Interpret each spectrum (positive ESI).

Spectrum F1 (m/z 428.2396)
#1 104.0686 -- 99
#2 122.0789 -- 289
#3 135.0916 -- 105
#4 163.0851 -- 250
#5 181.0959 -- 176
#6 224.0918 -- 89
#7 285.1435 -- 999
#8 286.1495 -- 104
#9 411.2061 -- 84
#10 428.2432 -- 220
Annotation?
Low-mass fragments fit 135.0916 C8H11N2+. tR 154 s.

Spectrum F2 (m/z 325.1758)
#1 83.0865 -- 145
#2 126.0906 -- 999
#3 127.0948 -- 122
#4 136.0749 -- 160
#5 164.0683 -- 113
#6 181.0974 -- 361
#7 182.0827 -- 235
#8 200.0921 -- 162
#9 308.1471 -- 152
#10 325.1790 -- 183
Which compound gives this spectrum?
Tentative composition C16H25N2O5+. Estimated probability 0.58. tR 155 s.

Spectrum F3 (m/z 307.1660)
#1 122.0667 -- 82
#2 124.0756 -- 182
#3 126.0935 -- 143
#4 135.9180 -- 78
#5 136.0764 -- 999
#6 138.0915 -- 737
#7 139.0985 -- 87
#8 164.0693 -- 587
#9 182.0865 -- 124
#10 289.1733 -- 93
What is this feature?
The ion is C16H23N2O4+. A better scan would help confirm this. Estimated probability 0.96. tR 155 s.

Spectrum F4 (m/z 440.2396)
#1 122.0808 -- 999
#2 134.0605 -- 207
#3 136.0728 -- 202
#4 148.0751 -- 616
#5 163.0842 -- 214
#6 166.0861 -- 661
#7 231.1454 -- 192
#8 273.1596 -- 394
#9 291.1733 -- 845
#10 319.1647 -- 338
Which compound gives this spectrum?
Tentative formulas, best first: C21H34N3O7+ 0.22. Low-mass fragments fit 122.0808 C4H12NO3+. tR 156 s.

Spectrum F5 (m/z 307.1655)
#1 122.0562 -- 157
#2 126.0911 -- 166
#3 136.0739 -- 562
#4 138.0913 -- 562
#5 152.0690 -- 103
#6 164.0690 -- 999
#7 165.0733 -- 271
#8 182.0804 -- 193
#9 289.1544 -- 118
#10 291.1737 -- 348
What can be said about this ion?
Tentative composition C16H23N2O4+. Another ion of the same compound would help confirm this. tR 156 s.

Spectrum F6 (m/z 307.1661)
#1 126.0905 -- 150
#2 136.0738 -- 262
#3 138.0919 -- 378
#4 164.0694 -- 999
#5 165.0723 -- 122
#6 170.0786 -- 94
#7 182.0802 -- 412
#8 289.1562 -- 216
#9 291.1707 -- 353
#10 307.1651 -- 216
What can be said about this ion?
The ion is C16H23N2O4+. A better scan would help confirm this. Estimated probability 0.96. tR 157 s.

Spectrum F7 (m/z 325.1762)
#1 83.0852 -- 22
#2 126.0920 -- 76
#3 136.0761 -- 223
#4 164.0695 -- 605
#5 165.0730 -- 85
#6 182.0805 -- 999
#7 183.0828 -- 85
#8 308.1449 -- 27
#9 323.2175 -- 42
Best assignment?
Likely formula C16H24N2O5 ([M+H]+, ion C16H25N2O5+). A better scan would help confirm this. Estimated probability 0.73. tR 158 s.

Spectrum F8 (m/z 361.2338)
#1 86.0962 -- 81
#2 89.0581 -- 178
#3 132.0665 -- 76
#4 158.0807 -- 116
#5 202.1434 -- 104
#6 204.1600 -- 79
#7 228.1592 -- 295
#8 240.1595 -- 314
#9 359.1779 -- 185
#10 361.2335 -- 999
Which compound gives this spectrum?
Low-mass fragments fit 86.0962 C5H12N+. tR 158 s.

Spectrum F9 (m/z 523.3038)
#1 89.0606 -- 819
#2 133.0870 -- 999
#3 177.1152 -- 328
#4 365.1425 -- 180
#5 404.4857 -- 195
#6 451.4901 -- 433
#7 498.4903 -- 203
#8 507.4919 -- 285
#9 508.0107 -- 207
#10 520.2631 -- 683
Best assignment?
Tentative composition C30H44NaO6+. Much of the strong signal is not assigned to this ion. tR 161 s.

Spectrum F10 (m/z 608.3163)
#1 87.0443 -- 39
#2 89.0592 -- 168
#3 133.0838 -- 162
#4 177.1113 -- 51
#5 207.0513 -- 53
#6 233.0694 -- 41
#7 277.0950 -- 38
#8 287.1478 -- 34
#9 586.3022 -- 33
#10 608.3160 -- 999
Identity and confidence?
Low-mass fragments fit 89.0592 C4H9O2+, 87.0443 C4H7O2+. tR 162 s.

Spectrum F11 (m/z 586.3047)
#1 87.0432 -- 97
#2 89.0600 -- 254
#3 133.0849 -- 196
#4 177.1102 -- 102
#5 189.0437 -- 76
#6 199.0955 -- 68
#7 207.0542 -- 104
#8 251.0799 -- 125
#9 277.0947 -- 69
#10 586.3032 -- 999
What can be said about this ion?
Low-mass fragments fit 89.0600 C4H9O2+, 87.0432 C4H7O2+. tR 162 s.

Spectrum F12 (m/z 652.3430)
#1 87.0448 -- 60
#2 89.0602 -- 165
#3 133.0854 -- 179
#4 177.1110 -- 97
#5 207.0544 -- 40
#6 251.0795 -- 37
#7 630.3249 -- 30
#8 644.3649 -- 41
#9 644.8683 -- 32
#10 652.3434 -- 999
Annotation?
Low-mass fragments fit 89.0602 C4H9O2+, 87.0448 C4H7O2+. tR 164 s.

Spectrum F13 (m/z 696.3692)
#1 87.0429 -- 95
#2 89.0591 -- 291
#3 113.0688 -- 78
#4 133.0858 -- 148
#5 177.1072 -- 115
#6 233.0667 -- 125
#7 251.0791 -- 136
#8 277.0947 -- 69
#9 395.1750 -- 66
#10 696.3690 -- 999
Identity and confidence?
Low-mass fragments fit 133.0858 C6H13O3+, 89.0591 C4H9O2+. tR 166 s.

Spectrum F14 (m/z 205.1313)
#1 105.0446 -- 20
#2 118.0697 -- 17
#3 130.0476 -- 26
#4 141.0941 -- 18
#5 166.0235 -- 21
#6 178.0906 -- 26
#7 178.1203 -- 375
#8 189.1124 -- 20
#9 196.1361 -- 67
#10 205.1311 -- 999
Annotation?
Tentative composition C10H18N2NaO+. This spectrum alone may not be enough to confirm it. Estimated probability 0.69. tR 167 s.

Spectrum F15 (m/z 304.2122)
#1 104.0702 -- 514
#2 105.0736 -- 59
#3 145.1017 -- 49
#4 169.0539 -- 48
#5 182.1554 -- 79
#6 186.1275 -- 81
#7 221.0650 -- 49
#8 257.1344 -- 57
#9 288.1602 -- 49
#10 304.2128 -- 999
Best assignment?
Tentative formulas, best first: C15H30NO5+ 0.12. Low-mass fragments fit 104.0702 C4H10NO2+. tR 168 s.
